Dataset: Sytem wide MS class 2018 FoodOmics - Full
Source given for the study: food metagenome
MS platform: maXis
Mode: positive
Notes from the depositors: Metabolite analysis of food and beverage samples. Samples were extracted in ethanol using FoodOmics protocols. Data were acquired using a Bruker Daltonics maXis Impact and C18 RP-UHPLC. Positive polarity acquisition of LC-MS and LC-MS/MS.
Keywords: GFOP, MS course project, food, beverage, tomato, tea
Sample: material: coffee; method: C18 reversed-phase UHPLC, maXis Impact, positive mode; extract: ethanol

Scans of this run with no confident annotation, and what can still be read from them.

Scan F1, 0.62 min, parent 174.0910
strong (>30%): 174.0906 [C11H12NO+ precursor] 144.0800 [C10H10N+ (loss of CH2O)]
medium (5-30%): 107.0708 131.0694 132.0798 [C9H10N+ (loss of C2H2O)] 125.0466 130.0629 94.0642 [C6H8N+ (loss of C5H4O)]
-> Tentative composition C11H12NO+. This scan alone may not settle the call. Confidence 0.85.

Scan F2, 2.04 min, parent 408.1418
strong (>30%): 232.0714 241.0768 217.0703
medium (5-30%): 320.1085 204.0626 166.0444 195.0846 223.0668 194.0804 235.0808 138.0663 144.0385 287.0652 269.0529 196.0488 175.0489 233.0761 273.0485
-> Tentative formulas, best first: C18H22N3O8+, score 0.09. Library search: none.

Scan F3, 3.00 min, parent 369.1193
strong (>30%): 163.0384 [C9H7O3+]
medium (5-30%): 135.0446 [C8H7O2+] 145.0279 [C9H5O2+] 164.0451 117.0315
-> C17H21O9+; most likely C17H20O9 as [M+H]+. No structure assigned. Confidence 0.99.
Possible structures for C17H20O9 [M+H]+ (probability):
  Methyl chlorogenate, COC(=O)C1(O)CC(O)C(O)C(OC(=O)C=Cc2ccc(O)c(O)c2)C1 (30%)
  Methyl-4-O-caffeoylquinate, COC(=O)C1(O)CC(O)C(OC(=O)C=Cc2ccc(O)c(O)c2)C(O)C1 (11%)
  3-O-caffeoyl-1-methylquinic acid, COC1(C(=O)O)CC(O)C(O)C(OC(=O)C=Cc2ccc(O)c(O)c2)C1 (7%)
  COC1(C(=O)O)CC(O)C(OC(=O)C=Cc2ccc(O)c(O)c2)C(O)C1 (3%)
  COC1(C(=O)O)CCC(OC(=O)C=Cc2ccc(O)c(O)c2)C(O)C1O (3%)
  none of these (46%)

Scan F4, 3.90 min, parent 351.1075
strong (>30%): 177.0540 [C10H9O3+] 145.0274 [C9H5O2+]
medium (5-30%): 149.0598 [C9H9O2+] 117.0323 [C8H5O+] 178.0571
weak (<5%): 146.0279 163.0376 195.0641 135.0446
-> Composition C17H19O8+; not identified further. Confidence 1.00.
Possible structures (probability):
  3-O-Feruloylquinic acid, COc1cc(C=CC(=O)OC2CC(O)(C(=O)O)CC(O)C2O)ccc1O as [M+H-H2O]+ (30%)
  3-Feruloyl-1,5-quinolactone, COc1cc(C=CC(=O)OC2CC3(O)CC(OC3=O)C2O)ccc1O as [M+H]+ (10%)
  4-Feruloyl-1,5-quinolactone, COc1cc(C=CC(=O)OC2C(O)CC3(O)CC2OC3=O)ccc1O as [M+H]+ (8%)
  4-Feruloylquinic acid, COc1cc(C=CC(=O)OC2C(O)CC(O)(C(=O)O)CC2O)ccc1O as [M+H-H2O]+ (7%)
  COc1cc(C=CC(=O)OC2CC(C(=O)O)=CC(O)C2O)ccc1O as [M+H]+ (4%)
  none of these (41%)

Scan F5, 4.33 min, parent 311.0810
strong (>30%): 156.0763 [C6H10N3O2+ (*Nc1cc(OC)nc(OC)n1)] 156.0111 [C6H6NO2S+ (*S(=O)(=O)c1ccc(N)cc1)] 108.0436 [C6H6NO+]
medium (5-30%): 311.0810 [C12H15N4O4S+ precursor] 245.1031 [C12H13N4O2+ (loss of H2O2S)] 154.0603 [C6H8N3O2+ (*Nc1cc(OC)nc(OC)n1)] 218.0233 [C6H8N3O4S+ (*S(=O)(=O)Nc1cc(OC)nc(OC)n1)] 173.0580 92.0490 [C6H6N+ (*c1ccc(N)cc1)] 157.0791 155.0677 141.0532
weak (<5%): 230.0804 127.0499 157.0478 157.0133 109.0467 93.0560
-> [M+H]+ of C12H14N4O4S, probably Sulfadimethoxine, COc1cc(NS(=O)(=O)c2ccc(N)cc2)nc(OC)n1. Class: Benzene and substituted derivatives. Confidence 0.79.
Possible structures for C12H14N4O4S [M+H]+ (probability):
  Sulfadimethoxine, COc1cc(NS(=O)(=O)c2ccc(N)cc2)nc(OC)n1 (79%)
  sulphamoprine, COc1cc(OC)nc(NS(=O)(=O)c2ccc(N)cc2)n1 (9%)
  Sulfadoxine, COc1ncnc(NS(=O)(=O)c2ccc(N)cc2)c1OC (5%)
  none of these (7%)

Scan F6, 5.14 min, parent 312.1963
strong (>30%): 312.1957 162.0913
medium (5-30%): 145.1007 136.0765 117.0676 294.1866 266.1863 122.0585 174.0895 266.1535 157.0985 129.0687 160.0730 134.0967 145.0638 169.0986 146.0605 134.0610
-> Tentative composition C20H26NO2+.

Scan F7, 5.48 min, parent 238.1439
strong (>30%): 178.1229 [C11H16NO+ (loss of C2H4O2)] 136.1104
medium (5-30%): 148.0741 238.1440 [C13H20NO3+ precursor] 179.1259 150.1269 [C10H16N+ (loss of C3H4O3)] 109.0665 162.0919
weak (<5%): 137.0962 [C9H13O+] 121.0874 119.0855 [C9H11+] 117.0716
-> C13H20NO3+; most likely C13H19NO3 as [M+H]+. No structure assigned. This scan alone may not settle the call. Confidence 0.82.

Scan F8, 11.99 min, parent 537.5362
strong (>30%): 282.2796 [C18H36NO+]
medium (5-30%): 283.2834 299.3061 [C18H39N2O+] 281.2954 [C18H37N2+] 300.3067
weak (<5%): 537.5345 [C34H69N2O2+ precursor] 284.2863
-> [M+H]+ of C34H68N2O2; a weak lead is N-[2-(hexadecanoylamino)ethyl]hexadecanamide, CCCCCCCCCCCCCCCC(=O)NCCNC(=O)CCCCCCCCCCCCCCC or something close to it. Class: Fatty Acyls. Confidence 0.68.
Possible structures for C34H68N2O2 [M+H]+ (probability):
  N-[2-(hexadecanoylamino)ethyl]hexadecanamide, CCCCCCCCCCCCCCCC(=O)NCCNC(=O)CCCCCCCCCCCCCCC (68%)
  none of these (32%)

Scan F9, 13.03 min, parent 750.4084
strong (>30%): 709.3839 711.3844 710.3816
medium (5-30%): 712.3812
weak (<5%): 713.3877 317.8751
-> Formula: undetermined. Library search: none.

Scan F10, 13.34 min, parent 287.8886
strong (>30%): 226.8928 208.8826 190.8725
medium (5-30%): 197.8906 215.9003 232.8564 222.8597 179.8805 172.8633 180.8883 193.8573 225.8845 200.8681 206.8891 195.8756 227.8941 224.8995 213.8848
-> Likely inorganic or metal-containing ion. Confidence 0.80.
